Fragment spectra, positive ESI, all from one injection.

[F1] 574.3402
strong (>30%): 126.0170 211.1472 [C16H19+] 248.0951 [C10H18NO4S+] 253.1909 255.2062 271.2019 377.2827 [C27H37O+ (loss of C2H15NO7S)] 395.2946 [C27H39O2+ (loss of C2H13NO6S)] 502.2939 [C26H46O7S+•]
medium (5-30%): 503.3065 [C29H45NO4S+•]
Call: Composition C29H52NO8S+; not identified further. Class: Steroids and steroid derivatives. (p = 1.00). RT = 4.4 min

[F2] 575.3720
strong (>30%): 250.1079 [C13H16NO4+] 379.2976 504.3141 [C29H46NO4S+ (loss of H9NO3)] 505.3109 [C28H45N2O4S+ (loss of CH10O3)]
medium (5-30%): 126.0171 213.1593 [C11H21N2O2+] 241.1917 [C13H25N2O2+] 253.1933 [C19H25+] 255.2067 [C14H27N2O2+] 506.3131
Call: [M+NH4]+ of C29H51NO7S; a weak lead is CC(CCCC(C)C1CCC2C3C(O)CC4CC(O)CCC4(C)C3CC(O)C12C)C(=O)NCCS(=O)(=O)O or something close to it. Class: Steroids and steroid derivatives. (p = 0.52). RT = 4.9 min.
Ranked candidates for C29H51NO7S [M+NH4]+: CC(CCCC(C)C1CCC2C3C(O)CC4CC(O)CCC4(C)C3CC(O)C12C)C(=O)NCCS(=O)(=O)O (0.15); CC(CCCC(C)C1C(O)CC2C3C(O)CC4CC(O)CCC4(C)C3CCC21C)C(=O)NCCS(=O)(=O)O (in silico) (0.05); something else (0.80)

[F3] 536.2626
strong (>30%): 147.9985 500.2465 518.2509 [C26H41NNaO6S+ (loss of H2O)]
medium (5-30%): 149.0028 429.2547 501.2467 518.1833 519.2618 [C26H42NNaO6S+•] 536.2670 [C26H43NNaO7S+ precursor]
weak (<5%): 353.2499
Call: Likely formula C26H43NO7S ([M+Na]+, ion C26H43NNaO7S+). Class: Steroids and steroid derivatives. A better scan would help confirm this. (p = 0.88). RT = 4.2 min

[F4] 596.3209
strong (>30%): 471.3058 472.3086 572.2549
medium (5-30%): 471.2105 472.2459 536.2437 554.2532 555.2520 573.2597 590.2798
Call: Composition C29H51NNaO8S+; not identified further. A better scan would help confirm this. Much of the strong signal is not assigned to this ion. RT = 4.4 min

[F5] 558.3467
strong (>30%): 126.0191 [C5H4NO3+] 159.1120 199.1457 213.1626 [C16H21+] 241.1933 [C18H25+] 250.1091 [C10H20NO4S+] 253.1925 255.2064 379.2973 [C27H39O+ (loss of C2H13NO6S)] 504.3102
Call: Likely formula C29H51NO7S ([M+H]+, ion C29H52NO7S+). Class: Steroids and steroid derivatives. (p = 0.81). RT = 4.7 min.
Ranked candidates for C29H51NO7S [M+H]+: CC(CCCC(C)C1C(O)CC2C3C(O)CC4CC(O)CCC4(C)C3CCC21C)C(=O)NCCS(=O)(=O)O (in silico) (0.11); CC(CCCC(C)C1CCC2C3C(O)CC4CC(O)CCC4(C)C3CC(O)C12C)C(=O)NCCS(=O)(=O)O (0.11); CC(CCCC(C)C1CCC2C3C(O)CC4CC(O)CC(O)C4(C)C3CCC12C)C(=O)NCCS(=O)(=O)O (0.04); something else (0.74)

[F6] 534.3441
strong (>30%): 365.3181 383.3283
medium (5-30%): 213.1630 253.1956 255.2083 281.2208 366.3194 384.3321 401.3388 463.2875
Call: Composition C27H52NO7S+; not identified further. A better scan would help confirm this. RT = 5.4 min

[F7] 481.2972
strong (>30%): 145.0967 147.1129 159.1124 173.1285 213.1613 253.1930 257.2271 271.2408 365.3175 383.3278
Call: Composition C27H45O5S+; not identified further. A better scan would help confirm this. Much of the strong signal is not assigned to this ion. RT = 5.4 min

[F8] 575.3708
strong (>30%): 126.0166 142.9346 379.2952 [C22H39N2O3+ (loss of C7H16O4S)] 504.3146 [C29H46NO4S+ (loss of H9NO3)] 505.3144 542.2849
medium (5-30%): 148.0043 159.1127 [C7H15N2O2+] 253.1899 [C14H25N2O2+] 457.3153 [C25H45O7+ (loss of C4H10N2S)]
Call: Tentative composition C29H55N2O7S+. Class: Steroids and steroid derivatives. (p = 0.64). RT = 5.0 min.
Ranked candidates for C29H51NO7S [M+NH4]+: CC(CCCC(C)C1CCC2C3C(O)CC4CC(O)CCC4(C)C3CC(O)C12C)C(=O)NCCS(=O)(=O)O (0.37); CC(CCC(=O)N(CCS(=O)(=O)O)C(C)C)C1CCC2C3C(O)CC4CC(O)CCC4(C)C3CC(O)C12C (0.04); something else (0.59)

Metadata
Source given for the study: animalia
Acquired on: maXis
Preparation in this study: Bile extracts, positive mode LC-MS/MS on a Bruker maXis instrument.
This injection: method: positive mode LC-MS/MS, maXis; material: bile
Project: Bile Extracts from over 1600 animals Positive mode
